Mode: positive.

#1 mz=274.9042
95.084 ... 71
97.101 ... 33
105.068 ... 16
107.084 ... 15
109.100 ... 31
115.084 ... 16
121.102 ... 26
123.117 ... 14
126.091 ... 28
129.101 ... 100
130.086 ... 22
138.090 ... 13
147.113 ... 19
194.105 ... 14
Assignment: Formula: undetermined. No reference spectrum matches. It comes off at 6.7 min.

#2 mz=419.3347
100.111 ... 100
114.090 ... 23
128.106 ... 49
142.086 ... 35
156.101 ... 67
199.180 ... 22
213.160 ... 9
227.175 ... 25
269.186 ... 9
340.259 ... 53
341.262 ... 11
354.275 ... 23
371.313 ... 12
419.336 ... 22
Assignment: Low-mass fragments fit 100.111 C6H14N+. Ranked ion formulas (unconfirmed): C24H43N4O2+ 0.16. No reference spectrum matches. It comes off at 6.6 min.

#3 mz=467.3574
100.111 ... 100 "C6H14N+"
101.114 ... 6
128.105 ... 5 "C7H14NO+"
129.103 ... 6 "C6H13N2O+"
185.164 ... 7 "C10H21N2O+"
199.180 ... 12 "C11H23N2O+"
210.148 ... 32 "C12H20NO2+"
213.161 ... 6
224.165 ... 29 "C13H22NO2+"
227.176 ... 10
340.259 ... 30
341.264 ... 7
354.277 ... 6
467.358 ... 22 "C25H47N4O4+ (precursor)"
Assignment: Tentative composition C25H47N4O4+. (p = 0.65). It comes off at 7.9 min.

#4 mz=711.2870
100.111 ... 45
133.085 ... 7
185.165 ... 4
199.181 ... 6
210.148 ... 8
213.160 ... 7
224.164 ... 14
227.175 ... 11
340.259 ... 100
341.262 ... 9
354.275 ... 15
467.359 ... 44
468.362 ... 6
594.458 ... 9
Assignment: Tentative composition C39H40N6NaO6+. This scan alone may not settle the call. It comes off at 8.8 min.

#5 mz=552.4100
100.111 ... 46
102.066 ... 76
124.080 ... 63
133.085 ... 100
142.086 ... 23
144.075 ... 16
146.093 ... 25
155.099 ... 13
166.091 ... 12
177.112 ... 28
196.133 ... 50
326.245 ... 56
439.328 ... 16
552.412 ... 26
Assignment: Low-mass fragments fit 100.111 C6H14N+. Formula: undetermined. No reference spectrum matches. It comes off at 8.0 min.

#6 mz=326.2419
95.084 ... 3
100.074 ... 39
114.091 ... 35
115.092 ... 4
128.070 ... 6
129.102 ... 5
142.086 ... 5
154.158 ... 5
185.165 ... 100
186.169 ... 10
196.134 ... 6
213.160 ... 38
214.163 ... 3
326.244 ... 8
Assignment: Ranked ion formulas (unconfirmed): C17H32N3O3+ 0.37. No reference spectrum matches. It comes off at 7.2 min.

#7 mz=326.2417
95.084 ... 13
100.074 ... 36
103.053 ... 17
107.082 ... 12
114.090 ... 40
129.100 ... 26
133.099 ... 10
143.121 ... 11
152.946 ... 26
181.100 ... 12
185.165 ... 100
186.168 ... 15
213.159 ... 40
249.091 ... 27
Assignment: Ranked ion formulas (unconfirmed): C17H32N3O3+ 0.28. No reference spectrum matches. It comes off at 8.0 min.

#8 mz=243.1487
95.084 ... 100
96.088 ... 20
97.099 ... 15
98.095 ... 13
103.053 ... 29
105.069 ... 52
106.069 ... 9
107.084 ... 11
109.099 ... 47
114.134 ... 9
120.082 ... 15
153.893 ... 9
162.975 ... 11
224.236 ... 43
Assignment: Ranked ion formulas (unconfirmed): C15H19N2O+ 0.58. If right, neutral C15H18N2O, [M+H]+. Under C15H19N2O+: fragment formulas: 120.082 C8H10N+, 109.099 C8H13+, 107.084 C8H11+, 105.069 C8H9+, 103.053 C8H7+, 98.095 C6H12N+, 97.099 C7H13+, 95.084 C7H11+. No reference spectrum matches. It comes off at 8.5 min.

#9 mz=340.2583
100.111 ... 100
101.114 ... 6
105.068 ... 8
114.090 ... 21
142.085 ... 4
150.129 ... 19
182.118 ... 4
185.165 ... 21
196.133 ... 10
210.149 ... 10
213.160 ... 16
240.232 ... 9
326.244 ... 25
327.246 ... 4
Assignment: Low-mass fragments fit 100.111 C6H14N+. Ranked ion formulas (unconfirmed): C18H34N3O3+ 0.19. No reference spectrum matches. It comes off at 8.3 min.

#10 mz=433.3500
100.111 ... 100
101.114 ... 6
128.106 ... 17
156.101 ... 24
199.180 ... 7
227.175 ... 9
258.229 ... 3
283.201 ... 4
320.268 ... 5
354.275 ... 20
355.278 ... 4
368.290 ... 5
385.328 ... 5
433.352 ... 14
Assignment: Low-mass fragments fit 100.111 C6H14N+. Ranked ion formulas (unconfirmed): C25H45N4O2+ 0.18. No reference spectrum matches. It comes off at 7.0 min.

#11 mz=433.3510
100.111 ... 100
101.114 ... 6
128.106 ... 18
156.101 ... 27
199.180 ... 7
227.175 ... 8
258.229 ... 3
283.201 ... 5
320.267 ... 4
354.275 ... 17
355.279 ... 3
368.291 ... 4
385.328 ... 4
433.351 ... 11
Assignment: Low-mass fragments fit 100.111 C6H14N+. Ranked ion formulas (unconfirmed): C25H45N4O2+ 0.20. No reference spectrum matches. It comes off at 6.9 min.

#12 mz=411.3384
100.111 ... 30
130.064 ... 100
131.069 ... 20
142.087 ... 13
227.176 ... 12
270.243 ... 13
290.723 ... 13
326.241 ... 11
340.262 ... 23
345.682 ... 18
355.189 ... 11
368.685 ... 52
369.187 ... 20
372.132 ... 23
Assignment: Low-mass fragments fit 142.087 C7H12NO2+, 100.111 C6H14N+. Formula: undetermined. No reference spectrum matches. It comes off at 8.2 min.

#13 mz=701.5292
100.111 ... 86 "C6H14N+"
101.114 ... 5
133.085 ... 4
196.134 ... 6 "C11H18NO2+"
199.180 ... 10 "C11H23N2O+"
210.149 ... 13 "C12H20NO2+"
227.175 ... 16
241.191 ... 6
340.259 ... 6
354.275 ... 100
355.278 ... 19
467.359 ... 40
468.362 ... 10
580.443 ... 8
Assignment: Likely Rhabdopeptide 700.5, CNC(C(=O)N(C)C(CC(C)C)C(=O)N(C)C(C(=O)N(C)C(C(=O)N(C)C(C(=O)NCCc1ccccc1)C(C)C)C(C)C)C(C)C)C(C)C or a close isomer (C39H68N6O5, [M+H]+). Likely class: Carboxylic acids and derivatives. (p = 0.76). It comes off at 8.4 min.

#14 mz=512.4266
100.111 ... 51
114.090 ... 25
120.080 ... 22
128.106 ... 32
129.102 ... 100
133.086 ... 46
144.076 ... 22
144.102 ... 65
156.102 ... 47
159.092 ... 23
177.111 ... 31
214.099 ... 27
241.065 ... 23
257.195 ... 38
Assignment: Low-mass fragments fit 100.111 C6H14N+. Formula: undetermined. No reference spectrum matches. It comes off at 6.8 min.

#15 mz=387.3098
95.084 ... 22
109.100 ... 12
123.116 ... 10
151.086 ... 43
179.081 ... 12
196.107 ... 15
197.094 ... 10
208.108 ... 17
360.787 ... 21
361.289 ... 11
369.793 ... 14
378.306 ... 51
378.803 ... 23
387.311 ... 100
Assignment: Formula: undetermined. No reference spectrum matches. It comes off at 8.8 min.

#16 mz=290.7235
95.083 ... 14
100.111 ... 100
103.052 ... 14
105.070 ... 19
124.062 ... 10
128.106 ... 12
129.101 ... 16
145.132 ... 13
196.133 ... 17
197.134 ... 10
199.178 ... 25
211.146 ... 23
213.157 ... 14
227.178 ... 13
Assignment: Formula: undetermined. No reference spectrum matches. It comes off at 8.4 min.

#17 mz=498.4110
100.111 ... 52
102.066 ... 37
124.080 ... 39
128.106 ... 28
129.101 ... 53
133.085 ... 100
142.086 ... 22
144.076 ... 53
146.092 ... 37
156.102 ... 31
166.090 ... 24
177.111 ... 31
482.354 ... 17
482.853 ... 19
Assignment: Low-mass fragments fit 100.111 C6H14N+. Formula: undetermined. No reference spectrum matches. It comes off at 6.5 min.

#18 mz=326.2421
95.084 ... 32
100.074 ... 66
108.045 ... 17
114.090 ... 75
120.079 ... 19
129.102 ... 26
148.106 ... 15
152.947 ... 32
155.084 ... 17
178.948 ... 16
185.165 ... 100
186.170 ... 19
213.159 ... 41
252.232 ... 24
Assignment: Low-mass fragments fit 148.106 C5H14N3O2+. Ranked ion formulas (unconfirmed): C17H32N3O3+ 0.27. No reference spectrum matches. It comes off at 8.3 min.

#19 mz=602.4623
100.111 ... 85 "C6H14N+"
102.066 ... 63 "C3H8N3O+"
124.080 ... 61
128.106 ... 13 "C7H14NO+"
133.085 ... 100
144.077 ... 11 "C5H10N3O2+"
146.093 ... 28
155.098 ... 13
156.101 ... 19 "C8H14NO2+"
177.112 ... 31
227.175 ... 12 "C12H23N2O2+"
354.275 ... 52
355.279 ... 13
481.374 ... 12
Assignment: C34H60N5O4+; most likely C34H59N5O4 as [M+H]+. No structure assigned. Likely class: Carboxylic acids and derivatives. (p = 0.97). It comes off at 8.3 min.
Structure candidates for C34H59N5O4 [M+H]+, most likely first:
- CC(C)CC(N)C(=O)NC(CC(C)C)C(=O)N(C)C(CC(C)C)C(=O)N(C)C(CC(C)C)C(=O)NCCc1ccccc1, p=0.15
- not listed, p=0.85

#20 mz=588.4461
100.111 ... 100 "C6H14N+"
101.114 ... 6
185.165 ... 5 "C10H21N2O+"
199.180 ... 14 "C11H23N2O+"
210.149 ... 9 "C12H20NO2+"
213.160 ... 7 "C11H21N2O2+"
224.165 ... 4 "C13H22NO2+"
227.176 ... 19
340.259 ... 58
341.263 ... 11
354.275 ... 52
355.278 ... 10
467.359 ... 27
468.362 ... 7
Assignment: [M+H]+ of C33H57N5O4; a weak lead is CNC(C(=O)N(C)C(C(=O)N(C)C(C(=O)N(C)C(CC(C)C)C(=O)NCCc1ccccc1)C(C)C)C(C)C)C(C)C or something close to it. Likely class: Carboxylic acids and derivatives. (p = 0.51). It comes off at 7.9 min.

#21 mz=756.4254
130.064 ... 40 "C9H8N+"
133.085 ... 62
159.092 ... 96 "C10H11N2+"
201.123 ... 36 "C9H17N2O3+"
245.186 ... 100
270.123 ... 40
298.212 ... 39
312.134 ... 74
370.234 ... 45
395.172 ... 55
413.182 ... 56
445.303 ... 35
494.242 ... 33
512.252 ... 44
Assignment: [M+H]+ of C38H57N7O9; a weak lead is CCC(C)C1NC(=O)C(C(C)C)NC(=O)C(C(C)O)NC(=O)C(Cc2c[nH]c3ccccc23)NC(=O)C(NC(C)=O)C(C)OC(=O)C(CC(C)C)NC1=O or something close to it. Likely class: Peptidomimetics. (p = 0.52). It comes off at 8.2 min.
Structure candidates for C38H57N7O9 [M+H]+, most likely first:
- CCC(C)C1NC(=O)C(C(C)C)NC(=O)C(C(C)O)NC(=O)C(Cc2c[nH]c3ccccc23)NC(=O)C(NC(C)=O)C(C)OC(=O)C(CC(C)C)NC1=O, p=0.38
- not listed, p=0.62

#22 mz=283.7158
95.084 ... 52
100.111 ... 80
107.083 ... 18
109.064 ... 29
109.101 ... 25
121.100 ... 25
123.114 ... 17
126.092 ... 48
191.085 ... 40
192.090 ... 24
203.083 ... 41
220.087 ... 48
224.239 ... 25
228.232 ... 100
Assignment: Formula: undetermined. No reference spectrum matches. It comes off at 8.1 min.

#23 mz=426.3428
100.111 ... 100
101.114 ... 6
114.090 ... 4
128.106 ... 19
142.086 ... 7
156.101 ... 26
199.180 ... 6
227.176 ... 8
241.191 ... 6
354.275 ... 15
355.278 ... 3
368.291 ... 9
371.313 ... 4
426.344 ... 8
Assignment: Low-mass fragments fit 100.111 C6H14N+. Formula: undetermined. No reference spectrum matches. It comes off at 6.7 min.

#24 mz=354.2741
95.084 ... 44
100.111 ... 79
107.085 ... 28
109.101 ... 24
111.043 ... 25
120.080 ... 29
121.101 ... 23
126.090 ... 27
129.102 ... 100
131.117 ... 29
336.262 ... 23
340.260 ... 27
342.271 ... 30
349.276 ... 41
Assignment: Mass differences fit H2O to 336.262. Ranked ion formulas (unconfirmed): C19H36N3O3+ 0.75. If right, neutral C19H35N3O3, [M+H]+. Under C19H36N3O3+: peaks explained: 340.260 C18H34N3O3+, 336.262 C19H34N3O2+, 131.117 C6H15N2O+, 129.102 C6H13N2O+, 126.090 C7H12NO+, 121.101 C9H13+, 120.080 C8H10N+, 111.043 C6H7O2+, 109.101 C8H13+, 107.085 C8H11+, 100.111 C6H14N+, 95.084 C7H11+. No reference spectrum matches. It comes off at 6.5 min.

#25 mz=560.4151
114.090 ... 3
142.085 ... 4 "C7H12NO2+"
185.165 ... 18 "C10H21N2O+"
196.133 ... 10 "C11H18NO2+"
213.159 ... 29 "C11H21N2O2+"
214.163 ... 3
235.180 ... 2
326.244 ... 100
327.246 ... 19
328.249 ... 2
439.327 ... 25
440.330 ... 6
Assignment: [M+H]+ of C31H53N5O4; a weak lead is CNC(C(=O)NC(C(=O)N(C)C(C(=O)N(C)C(C(=O)NCCc1ccccc1)C(C)C)C(C)C)C(C)C)C(C)C or something close to it. Likely class: Carboxylic acids and derivatives. (p = 0.55). It comes off at 7.2 min.
Structure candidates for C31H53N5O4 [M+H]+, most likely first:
- CNC(C(=O)NC(C(=O)N(C)C(C(=O)N(C)C(C(=O)NCCc1ccccc1)C(C)C)C(C)C)C(C)C)C(C)C, p=0.55
- CC(C)C(N)C(=O)N(C)C(C(=O)N(C)C(C(=O)N(C)C(C(=O)NCCc1ccccc1)C(C)C)C(C)C)C(C)C (in silico), p=0.04
- not listed, p=0.41

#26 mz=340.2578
95.084 ... 32 "C7H11+"
97.100 ... 19 "C7H13+"
100.111 ... 19 "C6H14N+"
104.051 ... 18
107.085 ... 13 "C8H11+"
109.101 ... 12 "C8H13+"
115.086 ... 17 "C5H11N2O+"
123.080 ... 12 "C8H11O+"
126.054 ... 13 "C6H8NO2+"
129.101 ... 100 "C6H13N2O+"
140.106 ... 29 "C8H14NO+"
312.917 ... 22
313.255 ... 17
327.926 ... 14
Assignment: Tentative composition C18H34N3O3+. Another ion of the same compound would help confirm this. (p = 0.60). It comes off at 6.7 min.

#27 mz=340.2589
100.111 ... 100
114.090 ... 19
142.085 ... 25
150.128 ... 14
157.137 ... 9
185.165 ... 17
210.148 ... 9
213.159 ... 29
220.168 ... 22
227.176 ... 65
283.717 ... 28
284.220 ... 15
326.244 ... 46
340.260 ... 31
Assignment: Low-mass fragments fit 150.128 C10H16N+, 100.111 C6H14N+. Ranked ion formulas (unconfirmed): C18H34N3O3+ 0.14. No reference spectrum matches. It comes off at 8.8 min.

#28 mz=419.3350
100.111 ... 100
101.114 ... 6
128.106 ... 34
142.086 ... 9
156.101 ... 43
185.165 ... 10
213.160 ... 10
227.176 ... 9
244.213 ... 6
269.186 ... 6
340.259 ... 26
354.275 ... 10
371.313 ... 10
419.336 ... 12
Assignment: Low-mass fragments fit 100.111 C6H14N+. Ranked ion formulas (unconfirmed): C24H43N4O2+ 0.21. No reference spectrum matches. It comes off at 6.5 min.

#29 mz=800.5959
100.111 ... 35 "C6H14N+"
185.165 ... 7 "C10H21N2O+"
196.133 ... 12 "C11H18NO2+"
210.149 ... 12 "C12H20NO2+"
213.160 ... 13 "C11H21N2O2+"
227.175 ... 7 "C12H23N2O2+"
326.244 ... 30
327.247 ... 5
340.259 ... 100
341.262 ... 18
453.343 ... 55
454.346 ... 13
566.427 ... 18
567.430 ... 6
Assignment: C44H78N7O6+; most likely C44H77N7O6 as [M+H]+. No structure assigned. (p = 0.76). It comes off at 8.7 min.
Structure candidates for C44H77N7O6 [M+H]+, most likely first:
- Rhabdopeptide 5, CNC(CC(C)C)C(=O)N(C)C(C(=O)NC(C(=O)N(C)C(C(=O)N(C)C(C(=O)N(C)C(C(=O)NCCc1ccccc1)C(C)C)C(C)C)C(C)C)C(C)C)C(C)C, p=0.15
- CNC(CC(C)C)C(=O)NC(C(=O)N(C)C(C(=O)N(C)C(C(=O)N(C)C(C(=O)N(C)C(C(=O)NCCc1ccccc1)C(C)C)C(C)C)C(C)C)C(C)C)C(C)C, p=0.05
- CC(C)C(NC(=O)C(C(C)C)N(C)C)C(=O)N(C)C(C(=O)N(C)C(C(=O)N(C)C(C(=O)N(C)C(C(=O)NCCc1ccccc1)C(C)C)C(C)C)C(C)C)C(C)C (in silico), p=0.05
- not listed, p=0.75

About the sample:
Source: Photorhabdus or Xenorhabdus
MS platform: impact
Preparation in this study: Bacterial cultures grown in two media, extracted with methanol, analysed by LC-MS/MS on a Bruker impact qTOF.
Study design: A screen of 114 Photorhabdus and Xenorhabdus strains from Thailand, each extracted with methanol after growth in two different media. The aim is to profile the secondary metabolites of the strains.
This injection: method: Bruker impact qTOF LC-MS/MS; extract: methanol; material: bacterial culture extract
Data set: PhotoXeno Thai screen
Repository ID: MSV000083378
